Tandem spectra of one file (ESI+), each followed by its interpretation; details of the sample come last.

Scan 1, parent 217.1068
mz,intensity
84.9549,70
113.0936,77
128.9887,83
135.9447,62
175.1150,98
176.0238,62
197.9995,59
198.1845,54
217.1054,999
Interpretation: Ion formula probably C10H17O5+. A better scan would help confirm this. Retention time: 129 s.

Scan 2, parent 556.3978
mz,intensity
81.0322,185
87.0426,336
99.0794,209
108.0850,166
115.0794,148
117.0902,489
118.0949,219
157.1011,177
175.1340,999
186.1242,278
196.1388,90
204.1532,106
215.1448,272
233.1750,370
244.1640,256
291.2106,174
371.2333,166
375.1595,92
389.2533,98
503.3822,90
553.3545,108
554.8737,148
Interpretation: Ion formula probably C34H54NO5+. A better scan would help confirm this. Retention time: 540 s.

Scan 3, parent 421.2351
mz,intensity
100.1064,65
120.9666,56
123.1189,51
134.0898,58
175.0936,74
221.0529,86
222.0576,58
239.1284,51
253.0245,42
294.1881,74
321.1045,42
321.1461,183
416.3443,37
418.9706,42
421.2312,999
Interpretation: Ion formula probably C18H39NaO7P+. A better scan would help confirm this. Retention time: 418 s.

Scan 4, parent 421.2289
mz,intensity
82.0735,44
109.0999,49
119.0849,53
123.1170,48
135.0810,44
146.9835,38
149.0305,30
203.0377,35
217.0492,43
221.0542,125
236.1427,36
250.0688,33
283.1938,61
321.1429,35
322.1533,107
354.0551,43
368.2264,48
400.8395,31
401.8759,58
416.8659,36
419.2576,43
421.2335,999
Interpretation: Low-mass fragments fit 135.0810 C9H11O+, 123.1170 C9H15+, 119.0849 C9H11+. Retention time: 313 s.

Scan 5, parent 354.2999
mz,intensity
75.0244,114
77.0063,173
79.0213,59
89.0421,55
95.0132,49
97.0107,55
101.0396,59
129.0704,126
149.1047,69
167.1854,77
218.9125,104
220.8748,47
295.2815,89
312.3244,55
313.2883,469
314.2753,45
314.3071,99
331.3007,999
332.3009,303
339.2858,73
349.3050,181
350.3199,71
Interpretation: Ion formula probably C21H40NO3+. Much of the strong signal is not assigned to this ion. Retention time: 404 s.

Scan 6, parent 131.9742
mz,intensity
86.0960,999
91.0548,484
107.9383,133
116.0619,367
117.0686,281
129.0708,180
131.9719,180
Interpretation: Unknown. Retention time: 207 s.

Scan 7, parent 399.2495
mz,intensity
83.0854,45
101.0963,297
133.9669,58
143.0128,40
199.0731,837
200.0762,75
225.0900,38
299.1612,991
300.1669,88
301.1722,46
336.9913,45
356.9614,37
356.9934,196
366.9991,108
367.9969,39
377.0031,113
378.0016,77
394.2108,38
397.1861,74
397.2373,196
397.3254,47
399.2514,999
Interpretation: Tentatively Tri(butoxyethyl)phosphate, CCCCOCCOP(=O)(OCCOCCCC)OCCOCCCC or a related isomer (C18H39O7P, [M+H]+). A better scan would help confirm this. Confidence 0.64. Retention time: 284 s.
Ranked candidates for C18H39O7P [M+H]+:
- Tri(butoxyethyl)phosphate, CCCCOCCOP(=O)(OCCOCCCC)OCCOCCCC: 0.44
- tris[1-(2-methylpropoxy)ethyl] phosphate, CC(C)COC(C)OP(=O)(OC(C)OCC(C)C)OC(C)OCC(C)C: 0.08
- other: 0.48
Assigned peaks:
- 399.2514: C18H40O7P+ (precursor)
- 299.1612: C12H28O6P+ (loss of C6H12O)
- 199.0731: C6H16O5P+
- 101.0963: C6H13O+
- 83.0854: C6H11+

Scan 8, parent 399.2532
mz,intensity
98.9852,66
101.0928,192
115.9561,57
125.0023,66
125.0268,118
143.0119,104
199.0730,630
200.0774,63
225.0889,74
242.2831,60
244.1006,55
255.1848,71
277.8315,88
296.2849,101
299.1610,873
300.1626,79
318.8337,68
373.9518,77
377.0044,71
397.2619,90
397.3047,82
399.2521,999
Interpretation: Likely Tri(butoxyethyl)phosphate, CCCCOCCOP(=O)(OCCOCCCC)OCCOCCCC (C18H39O7P, [M+H]+). Likely class: Organic phosphoric acids and derivatives. A better scan would help confirm this. Confidence 0.82. Retention time: 446 s.
Ranked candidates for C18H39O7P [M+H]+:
- Tri(butoxyethyl)phosphate, CCCCOCCOP(=O)(OCCOCCCC)OCCOCCCC: 0.82
- other: 0.18
Assigned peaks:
- 399.2521: C18H40O7P+ (precursor)
- 299.1610: C12H28O6P+ (piece *OP(=O)(OCCOCCCC)OCCOCCCC)
- 225.0889: C8H18O5P+ (loss of C10H22O2)
- 199.0730: C6H16O5P+

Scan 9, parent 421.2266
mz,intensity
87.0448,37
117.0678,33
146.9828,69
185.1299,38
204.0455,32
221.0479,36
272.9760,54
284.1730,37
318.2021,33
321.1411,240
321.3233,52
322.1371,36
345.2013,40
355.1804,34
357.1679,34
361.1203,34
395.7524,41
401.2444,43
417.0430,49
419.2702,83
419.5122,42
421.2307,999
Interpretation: Low-mass fragments fit 87.0448 C4H7O2+. Retention time: 352 s.

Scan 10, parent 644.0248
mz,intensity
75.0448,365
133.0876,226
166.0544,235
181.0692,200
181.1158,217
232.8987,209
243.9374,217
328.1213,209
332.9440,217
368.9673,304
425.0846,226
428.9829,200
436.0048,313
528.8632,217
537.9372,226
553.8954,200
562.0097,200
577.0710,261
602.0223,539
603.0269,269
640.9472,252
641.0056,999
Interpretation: Low-mass fragments fit 75.0448 C3H7O2+. Retention time: 144 s.

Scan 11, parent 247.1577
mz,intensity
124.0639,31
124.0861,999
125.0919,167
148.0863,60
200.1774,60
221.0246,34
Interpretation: Unknown. Retention time: 457 s.

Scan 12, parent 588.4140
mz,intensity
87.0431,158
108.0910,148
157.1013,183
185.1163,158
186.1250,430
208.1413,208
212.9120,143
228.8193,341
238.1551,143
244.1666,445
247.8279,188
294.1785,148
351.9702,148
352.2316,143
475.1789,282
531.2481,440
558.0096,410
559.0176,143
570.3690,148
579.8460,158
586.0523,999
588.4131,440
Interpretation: Low-mass fragments fit 157.1013 C12H13+, 87.0431 C4H7O2+. Retention time: 548 s.

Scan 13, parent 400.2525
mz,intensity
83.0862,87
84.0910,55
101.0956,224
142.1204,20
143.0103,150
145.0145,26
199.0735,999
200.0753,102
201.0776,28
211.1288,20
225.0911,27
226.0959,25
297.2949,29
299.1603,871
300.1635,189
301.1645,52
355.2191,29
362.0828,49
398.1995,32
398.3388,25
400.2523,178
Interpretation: Likely Tri(butoxyethyl)phosphate, CCCCOCCOP(=O)(OCCOCCCC)OCCOCCCC (C18H39O7P, [M+H]+). The selected precursor is its M+1 isotope peak. Confidence 0.85. Retention time: 539 s.

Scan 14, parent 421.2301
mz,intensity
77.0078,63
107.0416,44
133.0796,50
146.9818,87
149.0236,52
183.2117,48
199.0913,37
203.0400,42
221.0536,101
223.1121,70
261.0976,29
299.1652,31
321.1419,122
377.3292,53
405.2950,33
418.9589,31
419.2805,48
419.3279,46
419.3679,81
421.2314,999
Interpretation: Likely Tri(butoxyethyl)phosphate, CCCCOCCOP(=O)(OCCOCCCC)OCCOCCCC (C18H39O7P, [M+Na]+). Retention time: 449 s.

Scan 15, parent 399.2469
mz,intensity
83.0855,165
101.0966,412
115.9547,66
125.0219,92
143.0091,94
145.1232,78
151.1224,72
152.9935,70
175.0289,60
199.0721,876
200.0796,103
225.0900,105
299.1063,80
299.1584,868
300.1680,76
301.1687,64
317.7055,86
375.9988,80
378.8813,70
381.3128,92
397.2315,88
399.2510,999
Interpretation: Low-mass fragments fit 151.1224 C9H15N2+, 101.0966 C6H13O+, 83.0855 C6H11+. Ranked ion formulas (unconfirmed): C19H32N6NaO2+, score 0.34. Retention time: 351 s.

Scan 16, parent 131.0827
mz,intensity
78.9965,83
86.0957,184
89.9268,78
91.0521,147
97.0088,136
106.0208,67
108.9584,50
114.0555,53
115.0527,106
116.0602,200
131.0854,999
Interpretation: Mass differences fit NH3 to 114.0555. Low-mass fragments fit 114.0555 C5H8NO2+. Retention time: 205 s.

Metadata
Instrument: maXis
Study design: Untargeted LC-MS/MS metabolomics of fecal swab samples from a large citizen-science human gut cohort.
Sample metadata: run type: blank
Study: AmericanGut3K dataset
Tags: Fecal
